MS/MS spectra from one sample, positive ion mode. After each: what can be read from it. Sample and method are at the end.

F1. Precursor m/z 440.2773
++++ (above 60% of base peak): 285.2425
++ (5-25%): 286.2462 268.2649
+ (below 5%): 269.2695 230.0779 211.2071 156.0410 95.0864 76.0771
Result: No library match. Candidate ion formulas, none certain: C20H43NO7P+ 0.32. tR 6.4 min.

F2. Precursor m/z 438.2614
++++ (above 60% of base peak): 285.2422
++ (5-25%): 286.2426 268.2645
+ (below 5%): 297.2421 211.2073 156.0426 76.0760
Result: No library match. Candidate ion formulas, none certain: C20H41NO7P+ 0.36. tR 6.4 min.

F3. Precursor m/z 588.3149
++++ (above 60% of base peak): 285.2420 [C17H33O3+] 188.0912 [C8H14NO4+]
+++ (25-60%): 504.2705 [C24H43NO8P+]
++ (5-25%): 552.2889 534.2956 505.2774 [C21H46O11P+] 487.2652 [C21H44O10P+] 486.2617 [C24H41NO7P+] 294.0685 286.2458 220.0346 206.1032 170.0823 152.0704 [C8H10NO2+] 140.0718 122.0604 [C7H8NO+]
+ (below 5%): 287.2505 276.0568 189.0937 134.0569 110.0593 [C6H8NO+] 106.0592
Result: Tentative composition C25H51NO12P+. Likely class: Glycerophospholipids. tR 6.2 min.

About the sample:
Source given for the study: food metagenome
Mass spectrometer: maXis
Study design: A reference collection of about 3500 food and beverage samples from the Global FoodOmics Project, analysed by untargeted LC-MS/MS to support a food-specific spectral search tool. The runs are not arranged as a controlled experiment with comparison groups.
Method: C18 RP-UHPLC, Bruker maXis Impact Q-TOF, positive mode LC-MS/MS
Material: food and beverage
Extract: ethanol
Title: Global Foodomics dataset 3500
